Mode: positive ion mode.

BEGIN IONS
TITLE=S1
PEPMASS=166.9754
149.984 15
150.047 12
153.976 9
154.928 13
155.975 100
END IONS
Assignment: Likely inorganic or metal-containing ion. Estimated probability 0.65. tR 5.5 min.

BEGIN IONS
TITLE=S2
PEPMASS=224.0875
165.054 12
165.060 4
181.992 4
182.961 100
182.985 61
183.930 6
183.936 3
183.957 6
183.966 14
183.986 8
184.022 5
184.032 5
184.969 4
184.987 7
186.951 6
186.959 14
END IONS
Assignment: Likely inorganic or metal-containing ion. Estimated probability 0.80. tR 5.5 min.

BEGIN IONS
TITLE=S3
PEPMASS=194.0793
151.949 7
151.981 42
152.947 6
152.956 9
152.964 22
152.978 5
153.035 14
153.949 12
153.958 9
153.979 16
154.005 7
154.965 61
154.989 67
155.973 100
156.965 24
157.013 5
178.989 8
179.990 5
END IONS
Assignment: Likely inorganic or metal-containing ion. This scan alone may not settle the call. Estimated probability 0.74. tR 5.6 min.

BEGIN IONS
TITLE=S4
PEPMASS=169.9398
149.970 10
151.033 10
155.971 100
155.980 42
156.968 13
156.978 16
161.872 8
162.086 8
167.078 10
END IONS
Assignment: Likely inorganic or metal-containing ion. Estimated probability 0.80. tR 5.6 min.

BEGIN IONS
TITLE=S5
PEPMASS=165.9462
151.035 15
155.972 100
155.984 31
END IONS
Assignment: Likely inorganic or metal-containing ion. This scan alone may not settle the call. Estimated probability 0.76. tR 5.6 min.

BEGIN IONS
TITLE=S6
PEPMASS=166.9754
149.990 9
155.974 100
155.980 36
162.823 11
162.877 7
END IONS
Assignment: Likely inorganic or metal-containing ion. Estimated probability 0.80. tR 5.6 min.

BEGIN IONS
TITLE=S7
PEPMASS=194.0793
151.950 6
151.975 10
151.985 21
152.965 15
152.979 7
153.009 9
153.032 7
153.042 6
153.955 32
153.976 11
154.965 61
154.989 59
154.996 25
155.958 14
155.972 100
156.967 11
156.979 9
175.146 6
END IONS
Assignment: Likely inorganic or metal-containing ion. This scan alone may not settle the call. Estimated probability 0.74. tR 5.6 min.

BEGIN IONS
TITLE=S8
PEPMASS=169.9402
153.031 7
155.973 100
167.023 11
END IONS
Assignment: Likely inorganic or metal-containing ion. This scan alone may not settle the call. Estimated probability 0.78. tR 5.6 min.

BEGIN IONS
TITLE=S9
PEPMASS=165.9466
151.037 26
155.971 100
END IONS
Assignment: Likely inorganic or metal-containing ion. This scan alone may not settle the call. Estimated probability 0.52. tR 5.6 min.

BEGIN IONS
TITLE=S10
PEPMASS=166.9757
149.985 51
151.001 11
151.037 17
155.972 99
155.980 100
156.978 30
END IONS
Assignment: Likely inorganic or metal-containing ion. Estimated probability 0.80. tR 5.6 min.

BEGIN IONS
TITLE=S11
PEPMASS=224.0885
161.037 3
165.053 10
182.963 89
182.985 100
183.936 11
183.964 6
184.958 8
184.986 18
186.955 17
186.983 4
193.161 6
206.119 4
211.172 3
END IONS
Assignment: Likely inorganic or metal-containing ion. Estimated probability 0.80. tR 5.6 min.

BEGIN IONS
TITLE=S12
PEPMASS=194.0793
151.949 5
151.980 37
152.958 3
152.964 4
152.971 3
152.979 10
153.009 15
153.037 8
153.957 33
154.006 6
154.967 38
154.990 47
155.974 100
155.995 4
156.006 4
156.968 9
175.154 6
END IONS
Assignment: Likely inorganic or metal-containing ion. This scan alone may not settle the call. Estimated probability 0.74. tR 5.6 min.

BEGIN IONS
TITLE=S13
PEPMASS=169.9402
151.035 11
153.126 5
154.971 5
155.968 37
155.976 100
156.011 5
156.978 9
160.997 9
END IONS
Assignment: Likely inorganic or metal-containing ion. This scan alone may not settle the call. Estimated probability 0.78. tR 5.6 min.

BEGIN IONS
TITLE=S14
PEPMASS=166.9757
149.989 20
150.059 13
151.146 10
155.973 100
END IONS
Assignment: Likely inorganic or metal-containing ion. This scan alone may not settle the call. Estimated probability 0.78. tR 5.7 min.

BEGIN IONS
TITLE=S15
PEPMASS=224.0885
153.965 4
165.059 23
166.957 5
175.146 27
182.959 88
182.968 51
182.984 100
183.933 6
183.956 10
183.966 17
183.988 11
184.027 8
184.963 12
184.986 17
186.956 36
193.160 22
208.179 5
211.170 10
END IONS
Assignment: Likely inorganic or metal-containing ion. Estimated probability 0.80. tR 5.7 min.

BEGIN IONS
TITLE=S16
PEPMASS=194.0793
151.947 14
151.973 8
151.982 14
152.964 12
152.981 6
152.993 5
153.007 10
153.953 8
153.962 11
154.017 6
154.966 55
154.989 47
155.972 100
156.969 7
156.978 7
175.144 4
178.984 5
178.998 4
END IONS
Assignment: Likely inorganic or metal-containing ion. This scan alone may not settle the call. Estimated probability 0.75. tR 5.7 min.

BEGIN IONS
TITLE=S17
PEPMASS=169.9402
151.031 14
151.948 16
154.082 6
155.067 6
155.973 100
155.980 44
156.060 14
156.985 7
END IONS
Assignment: Likely inorganic or metal-containing ion. Estimated probability 0.80. tR 5.7 min.

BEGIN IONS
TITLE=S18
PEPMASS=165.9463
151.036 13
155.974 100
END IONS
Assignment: Likely inorganic or metal-containing ion. This scan alone may not settle the call. Estimated probability 0.78. tR 5.7 min.

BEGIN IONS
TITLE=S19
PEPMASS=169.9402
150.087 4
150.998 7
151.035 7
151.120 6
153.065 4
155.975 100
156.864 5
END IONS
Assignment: Likely inorganic or metal-containing ion. This scan alone may not settle the call. Estimated probability 0.78. tR 5.7 min.

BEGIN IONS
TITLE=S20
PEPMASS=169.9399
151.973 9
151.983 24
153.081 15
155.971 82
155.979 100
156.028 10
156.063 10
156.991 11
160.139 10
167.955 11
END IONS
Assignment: Likely inorganic or metal-containing ion. This scan alone may not settle the call. Estimated probability 0.77. tR 5.7 min.

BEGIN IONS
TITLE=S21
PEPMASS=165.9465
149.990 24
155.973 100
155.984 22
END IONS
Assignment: Likely inorganic or metal-containing ion. Estimated probability 0.80. tR 5.8 min.

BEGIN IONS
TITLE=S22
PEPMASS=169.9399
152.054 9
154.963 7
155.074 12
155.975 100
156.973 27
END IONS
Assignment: Likely inorganic or metal-containing ion. Estimated probability 0.65. tR 5.8 min.

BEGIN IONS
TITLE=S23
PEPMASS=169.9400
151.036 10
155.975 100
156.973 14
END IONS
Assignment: Likely inorganic or metal-containing ion. This scan alone may not settle the call. Estimated probability 0.78. tR 5.8 min.

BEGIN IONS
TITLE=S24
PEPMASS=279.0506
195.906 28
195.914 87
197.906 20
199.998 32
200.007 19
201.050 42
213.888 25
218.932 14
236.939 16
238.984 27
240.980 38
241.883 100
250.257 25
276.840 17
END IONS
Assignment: Likely inorganic or metal-containing ion. Estimated probability 0.80. tR 5.8 min.

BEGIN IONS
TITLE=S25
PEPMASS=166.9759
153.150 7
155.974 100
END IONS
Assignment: Likely inorganic or metal-containing ion. This scan alone may not settle the call. Estimated probability 0.70. tR 5.8 min.

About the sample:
Organism or sample type: Zostera marina
Preparation in this study: Extracts dissolved in MeOH:water 1:1 at 1 mg/mL, 1 uL injected on Acquity UPLC HSS T3 C18 column, water/acetonitrile formic acid gradient, Xevo G2-XS QTOF, DDA MS/MS.
Method: UPLC-QTOF DDA MS/MS, 1 uL injection
Extract: surface-free whole leaf, methanol ASE
Material: leaf
Title: Zostera 171106 CDWpeak 150-1200mz
